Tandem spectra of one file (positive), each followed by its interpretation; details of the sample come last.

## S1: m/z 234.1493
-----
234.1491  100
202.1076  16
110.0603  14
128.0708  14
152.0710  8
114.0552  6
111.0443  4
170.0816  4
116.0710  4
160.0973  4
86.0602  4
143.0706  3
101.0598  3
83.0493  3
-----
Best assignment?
Composition C14H20NO2+; not identified further. Retention time: 2.6 min.
Peaks: 234.1491 precursor; 152.0710 C8H10NO2+ (C6H10 lost); 128.0708 C6H10NO2+; 116.0710 C5H10NO2+; 114.0552 C5H8NO2+; 111.0443 C6H7O2+; 110.0603 C6H8NO+; 101.0598 C5H9O2+; 86.0602 C4H8NO+; 83.0493 C5H7O+

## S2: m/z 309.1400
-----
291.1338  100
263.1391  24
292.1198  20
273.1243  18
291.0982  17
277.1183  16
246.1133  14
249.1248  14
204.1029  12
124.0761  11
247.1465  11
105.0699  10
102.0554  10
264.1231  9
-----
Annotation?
Reads as metal adduct ion. Retention time: 2.6 min.

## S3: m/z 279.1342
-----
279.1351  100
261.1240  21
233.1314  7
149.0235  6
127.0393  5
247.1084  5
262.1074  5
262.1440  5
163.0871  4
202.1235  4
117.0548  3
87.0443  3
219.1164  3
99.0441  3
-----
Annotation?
Ion C14H19N2O4+, likely [M+H]+ of C14H18N2O4; structure open. Retention time: 2.7 min.
Peaks: 279.1351 precursor; 262.1074 C14H16NO4+ (NH3 lost); 261.1240 C14H17N2O3+ (H2O lost); 247.1084 C13H15N2O3+ (CH4O lost); 202.1235 C13H16NO+ (CH3NO3 lost); 163.0871 C9H11N2O+; 149.0235 C8H5O3+; 127.0393 C6H7O3+; 117.0548 C5H9O3+; 99.0441 C5H7O2+; 87.0443 C4H7O2+

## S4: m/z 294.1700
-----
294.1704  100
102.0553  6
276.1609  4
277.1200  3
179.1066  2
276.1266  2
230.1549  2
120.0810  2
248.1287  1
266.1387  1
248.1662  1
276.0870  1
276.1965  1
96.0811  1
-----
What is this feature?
Tentative composition C16H24NO4+. Retention time: 2.7 min.
Peaks: 294.1704 precursor; 276.1609 C16H22NO3+ (H2O lost); 266.1387 C14H20NO4+ (C2H4 lost); 248.1287 C14H18NO3+ (C2H6O lost); 230.1549 C15H20NO+ (CH2O2 + H2O lost); 179.1066 C11H15O2+; 120.0810 C8H10N+; 102.0553 C4H8NO2+; 96.0811 C6H10N+

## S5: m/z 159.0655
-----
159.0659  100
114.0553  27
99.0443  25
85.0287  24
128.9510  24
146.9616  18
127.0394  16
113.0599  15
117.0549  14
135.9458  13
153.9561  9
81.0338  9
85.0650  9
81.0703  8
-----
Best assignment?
Ion C7H11O4+, likely [M+H]+ of C7H10O4; structure open. Retention time: 2.7 min.

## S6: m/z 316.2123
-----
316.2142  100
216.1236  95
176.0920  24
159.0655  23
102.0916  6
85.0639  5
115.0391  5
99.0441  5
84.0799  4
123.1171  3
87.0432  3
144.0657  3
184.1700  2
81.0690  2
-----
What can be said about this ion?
Candidate ion formulas, none certain: C16H30NO5+ 0.82. The first would be C16H29NO5 as [M+H]+. If C16H30NO5+: fragments: 216.1236 C10H18NO4+, 176.0920 C7H14NO4+, 159.0655 C7H11O4+, 115.0391 C5H7O3+, 102.0916 C5H12NO+, 99.0441 C5H7O2+, 85.0639 C5H9O+, 84.0799 C5H10N+. Retention time: 2.7 min.

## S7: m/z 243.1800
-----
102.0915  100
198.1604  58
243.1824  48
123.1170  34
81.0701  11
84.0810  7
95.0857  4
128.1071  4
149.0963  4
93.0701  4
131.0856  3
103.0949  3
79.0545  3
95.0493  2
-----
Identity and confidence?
By mass alone: 102.0915 C5H12NO+, 84.0810 C5H10N+. Retention time: 2.7 min.

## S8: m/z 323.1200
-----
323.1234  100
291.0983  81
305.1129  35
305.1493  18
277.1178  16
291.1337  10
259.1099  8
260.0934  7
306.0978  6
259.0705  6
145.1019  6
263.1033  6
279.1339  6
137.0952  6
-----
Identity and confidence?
By mass alone: 145.1019 C11H13+. Retention time: 2.8 min.

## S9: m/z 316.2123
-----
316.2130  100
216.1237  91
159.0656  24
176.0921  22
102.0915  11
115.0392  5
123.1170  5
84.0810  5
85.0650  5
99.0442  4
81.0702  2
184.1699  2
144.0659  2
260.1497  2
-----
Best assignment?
[M+H]+ of C16H29NO5; best candidate, uncertain: COC(=O)CCC(=O)OCCN1C(C)(C)CC(O)CC1(C)C. Retention time: 2.8 min.
Peaks: 316.2130 precursor; 216.1237 C10H18NO4+; 176.0921 C7H14NO4+; 159.0656 C7H11O4+; 123.1170 C9H15+; 115.0392 C5H7O3+; 102.0915 C5H12NO+; 99.0442 C5H7O2+; 85.0650 C5H9O+; 84.0810 C5H10N+
Chance of each structure for C16H29NO5 [M+H]+: COC(=O)CCC(=O)OCCN1C(C)(C)CC(O)CC1(C)C: 66%; C=C(CC(=O)OC)OOCCN1C(C)(C)CC(O)CC1(C)C: 6%; COC(=O)CCC(=O)OCCN1C(C)(C)CCC(O)C1(C)C: 3%; something else: 25%

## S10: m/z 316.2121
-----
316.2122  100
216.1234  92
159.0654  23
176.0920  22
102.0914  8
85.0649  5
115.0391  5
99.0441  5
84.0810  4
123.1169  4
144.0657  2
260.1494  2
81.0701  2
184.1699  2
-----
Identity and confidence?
[M+H]+ of C16H29NO5; best candidate, uncertain: COC(=O)CCC(=O)OCCN1C(C)(C)CC(O)CC1(C)C. Retention time: 2.9 min.
Peaks: 316.2122 precursor; 216.1234 C10H18NO4+; 176.0920 C7H14NO4+; 159.0654 C7H11O4+; 123.1169 C9H15+; 115.0391 C5H7O3+; 102.0914 C5H12NO+; 99.0441 C5H7O2+; 85.0649 C5H9O+; 84.0810 C5H10N+
Chance of each structure for C16H29NO5 [M+H]+: COC(=O)CCC(=O)OCCN1C(C)(C)CC(O)CC1(C)C: 66%; C=C(CC(=O)OC)OOCCN1C(C)(C)CC(O)CC1(C)C: 6%; COC(=O)CCC(=O)OCCN1C(C)(C)CCC(O)C1(C)C: 3%; something else: 25%

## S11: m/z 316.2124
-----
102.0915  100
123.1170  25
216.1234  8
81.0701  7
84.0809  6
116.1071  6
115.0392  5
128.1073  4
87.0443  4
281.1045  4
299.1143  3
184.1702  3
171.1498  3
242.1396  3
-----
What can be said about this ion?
Candidate ion formulas, none certain: C16H30NO5+ 0.69. The first would be C16H29NO5 as [M+H]+. If C16H30NO5+: assigned ions: 216.1234 C10H18NO4+, 128.1073 C7H14NO+, 123.1170 C9H15+, 116.1071 C6H14NO+, 115.0392 C5H7O3+, 102.0915 C5H12NO+, 84.0809 C5H10N+, 81.0701 C6H9+. Retention time: 3.1 min.

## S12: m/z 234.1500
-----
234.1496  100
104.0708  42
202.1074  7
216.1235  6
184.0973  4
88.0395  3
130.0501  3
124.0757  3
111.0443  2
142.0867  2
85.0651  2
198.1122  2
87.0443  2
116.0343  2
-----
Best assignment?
Tentative composition C14H20NO2+. Retention time: 3.1 min.
Peaks: 234.1496 precursor; 142.0867 C7H12NO2+ (C7H8 lost); 124.0757 C7H10NO+; 111.0443 C6H7O2+; 104.0708 C4H10NO2+; 88.0395 C3H6NO2+; 87.0443 C4H7O2+; 85.0651 C5H9O+

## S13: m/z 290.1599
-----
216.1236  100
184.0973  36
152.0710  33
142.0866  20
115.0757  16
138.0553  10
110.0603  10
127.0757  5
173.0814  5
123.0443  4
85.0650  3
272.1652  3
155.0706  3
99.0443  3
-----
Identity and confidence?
Tentative composition C13H24NO6+. Retention time: 3.1 min.
Peaks: 216.1236 C10H18NO4+ (C3H6O2 lost); 184.0973 C9H14NO3+; 173.0814 C8H13O4+; 152.0710 C8H10NO2+; 142.0866 C7H12NO2+; 138.0553 C7H8NO2+; 127.0757 C7H11O2+; 115.0757 C6H11O2+; 110.0603 C6H8NO+

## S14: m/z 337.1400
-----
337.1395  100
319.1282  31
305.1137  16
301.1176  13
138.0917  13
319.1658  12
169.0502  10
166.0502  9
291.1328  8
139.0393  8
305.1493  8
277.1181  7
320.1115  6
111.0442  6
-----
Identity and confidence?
Composition C16H21N2O6+; not identified further. This scan alone may not settle the call. Retention time: 3.1 min.
Peaks: 337.1395 precursor; 319.1282 C16H19N2O5+ (H2O lost); 305.1137 C15H17N2O5+ (CH4O lost); 301.1176 C16H17N2O4+ (2 H2O lost); 277.1181 C14H17N2O4+ (C2H4O2 lost); 169.0502 C8H9O4+; 166.0502 C8H8NO3+; 139.0393 C7H7O3+; 138.0917 C8H12NO+; 111.0442 C6H7O2+

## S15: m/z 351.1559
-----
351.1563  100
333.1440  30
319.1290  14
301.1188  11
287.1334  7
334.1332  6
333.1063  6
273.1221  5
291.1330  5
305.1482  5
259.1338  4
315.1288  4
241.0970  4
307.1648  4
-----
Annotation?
Tentative composition C17H23N2O6+. Retention time: 3.1 min.
Peaks: 351.1563 precursor; 333.1440 C17H21N2O5+ (H2O lost); 319.1290 C16H19N2O5+ (CH4O lost); 307.1648 C16H23N2O4+ (CO2 lost); 301.1188 C16H17N2O4+ (CH6O2 lost); 273.1221 C12H19NO6+•; 259.1338 C16H19O3+ (CH4N2O3 lost); 241.0970 C14H13N2O2+

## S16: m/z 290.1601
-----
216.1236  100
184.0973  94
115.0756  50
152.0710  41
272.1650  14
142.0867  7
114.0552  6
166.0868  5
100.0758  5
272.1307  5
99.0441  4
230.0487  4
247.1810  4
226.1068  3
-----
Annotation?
Tentative composition C13H24NO6+. Retention time: 3.2 min.
Peaks: 216.1236 C10H18NO4+ (C3H6O2 lost); 184.0973 C9H14NO3+; 152.0710 C8H10NO2+; 142.0867 C7H12NO2+; 115.0756 C6H11O2+; 114.0552 C5H8NO2+; 100.0758 C5H10NO+; 99.0441 C5H7O2+

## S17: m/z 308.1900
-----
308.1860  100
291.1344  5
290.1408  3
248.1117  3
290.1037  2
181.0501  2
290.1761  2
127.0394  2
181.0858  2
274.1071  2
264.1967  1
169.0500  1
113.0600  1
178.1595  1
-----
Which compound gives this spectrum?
Not annotated. Retention time: 3.2 min.

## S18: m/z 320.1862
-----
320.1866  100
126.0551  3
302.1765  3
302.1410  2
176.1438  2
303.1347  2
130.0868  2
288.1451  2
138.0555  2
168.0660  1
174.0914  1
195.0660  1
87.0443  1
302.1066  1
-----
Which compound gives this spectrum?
Composition C18H26NO4+; not identified further. This scan alone may not settle the call. Retention time: 3.2 min.
Peaks: 320.1866 precursor; 302.1765 C18H24NO3+ (H2O lost); 195.0660 C10H11O4+; 176.1438 C12H18N+; 174.0914 C11H12NO+; 168.0660 C8H10NO3+; 138.0555 C7H8NO2+; 130.0868 C6H12NO2+; 126.0551 C6H8NO2+; 87.0443 C4H7O2+

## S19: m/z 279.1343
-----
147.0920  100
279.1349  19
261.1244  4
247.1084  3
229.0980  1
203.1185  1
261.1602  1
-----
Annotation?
[M+H]+ of C14H18N2O4, probably alpha-ribazole, Cc1cc2ncn(C3OC(CO)C(O)C3O)c2cc1C. Likely class: Nucleoside and nucleotide analogues. Retention time: 3.2 min.
Peaks: 279.1349 precursor; 147.0920 C9H11N2+ (*n1cnc2cc(C)c(C)cc21)
Chance of each structure for C14H18N2O4 [M+H]+: alpha-ribazole, Cc1cc2ncn(C3OC(CO)C(O)C3O)c2cc1C: 81%; something else: 19%

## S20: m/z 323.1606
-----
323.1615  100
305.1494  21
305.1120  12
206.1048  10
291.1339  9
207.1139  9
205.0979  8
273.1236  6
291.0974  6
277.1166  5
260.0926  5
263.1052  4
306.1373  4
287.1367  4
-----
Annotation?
Tentative composition C16H23N2O5+. Retention time: 3.2 min.
Peaks: 323.1615 precursor; 305.1494 C16H21N2O4+ (H2O lost); 291.1339 C15H19N2O4+ (CH4O lost); 273.1236 C15H17N2O3+ (CH6O2 lost); 260.0926 C14H14NO4+ (C2H9NO lost); 207.1139 C11H15N2O2+; 206.1048 C11H14N2O2+•; 205.0979 C11H13N2O2+

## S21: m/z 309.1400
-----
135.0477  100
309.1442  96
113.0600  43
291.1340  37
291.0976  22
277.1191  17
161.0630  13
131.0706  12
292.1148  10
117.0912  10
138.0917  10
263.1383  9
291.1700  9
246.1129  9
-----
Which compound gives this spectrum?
By mass alone: 138.0917 C8H12NO+. Retention time: 3.3 min.

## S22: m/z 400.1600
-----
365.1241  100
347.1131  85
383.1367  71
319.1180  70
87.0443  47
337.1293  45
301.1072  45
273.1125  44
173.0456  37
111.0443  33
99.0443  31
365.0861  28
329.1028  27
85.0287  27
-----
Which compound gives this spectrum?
By mass alone: 111.0443 C6H7O2+, 99.0443 C5H7O2+, 87.0443 C4H7O2+, 85.0287 C4H5O2+. Retention time: 3.3 min.

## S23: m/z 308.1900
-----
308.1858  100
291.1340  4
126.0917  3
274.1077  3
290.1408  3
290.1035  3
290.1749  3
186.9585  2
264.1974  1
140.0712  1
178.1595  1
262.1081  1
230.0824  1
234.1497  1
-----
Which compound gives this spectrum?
Not annotated. Retention time: 3.3 min.

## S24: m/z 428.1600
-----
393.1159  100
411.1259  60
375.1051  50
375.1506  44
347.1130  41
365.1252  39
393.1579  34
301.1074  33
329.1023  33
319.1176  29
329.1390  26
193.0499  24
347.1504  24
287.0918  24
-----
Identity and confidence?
No annotation. Retention time: 3.3 min.

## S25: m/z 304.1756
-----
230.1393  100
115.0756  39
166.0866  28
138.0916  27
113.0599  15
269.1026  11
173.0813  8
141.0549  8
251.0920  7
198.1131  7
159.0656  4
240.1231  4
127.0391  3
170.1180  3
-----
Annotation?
Candidate ion formulas, none certain: C14H26NO6+ 0.78. If C14H26NO6+: fragment formulas: 240.1231 C12H18NO4+, 230.1393 C11H20NO4+, 198.1131 C10H16NO3+, 173.0813 C8H13O4+, 166.0866 C9H12NO2+, 159.0656 C7H11O4+, 141.0549 C7H9O3+, 115.0756 C6H11O2+, 113.0599 C6H9O2+. Retention time: 3.4 min.

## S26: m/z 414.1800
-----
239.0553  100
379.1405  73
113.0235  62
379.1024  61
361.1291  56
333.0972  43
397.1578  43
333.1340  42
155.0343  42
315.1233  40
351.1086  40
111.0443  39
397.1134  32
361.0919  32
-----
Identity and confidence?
Reads as metal adduct ion. Retention time: 3.4 min.

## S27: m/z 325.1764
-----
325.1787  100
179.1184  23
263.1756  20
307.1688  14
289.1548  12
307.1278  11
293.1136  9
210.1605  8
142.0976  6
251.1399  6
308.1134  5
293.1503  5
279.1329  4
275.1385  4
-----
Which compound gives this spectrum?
Losses from the precursor: CH4O to 293.1503, 2 H2O to 289.1548, C6H10O4 to 179.1184. By mass alone: 142.0976 C6H12N3O+. Retention time: 3.5 min.

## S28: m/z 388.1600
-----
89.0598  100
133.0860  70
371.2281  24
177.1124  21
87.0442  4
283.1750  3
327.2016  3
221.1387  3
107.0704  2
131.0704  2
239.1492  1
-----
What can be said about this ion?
Ion C17H26NO9+, likely [M+NH4]+ of C17H22O9; structure open. Retention time: 3.5 min.
Peaks: 177.1124 C8H17O4+; 133.0860 C6H13O3+; 89.0598 C4H9O2+; 87.0442 C4H7O2+

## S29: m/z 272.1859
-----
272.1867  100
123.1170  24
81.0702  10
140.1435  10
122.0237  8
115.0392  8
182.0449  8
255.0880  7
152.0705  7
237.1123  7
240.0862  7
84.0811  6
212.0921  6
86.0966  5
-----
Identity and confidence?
Tentative composition C14H26NO4+. Retention time: 3.5 min.
Peaks: 272.1867 precursor; 140.1435 C9H18N+; 123.1170 C9H15+; 122.0237 C6H4NO2+; 115.0392 C5H7O3+; 86.0966 C5H12N+; 84.0811 C5H10N+; 81.0702 C6H9+

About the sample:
Source given for the study: environmental samples
Mass spectrometer: Q Exactive
Sample: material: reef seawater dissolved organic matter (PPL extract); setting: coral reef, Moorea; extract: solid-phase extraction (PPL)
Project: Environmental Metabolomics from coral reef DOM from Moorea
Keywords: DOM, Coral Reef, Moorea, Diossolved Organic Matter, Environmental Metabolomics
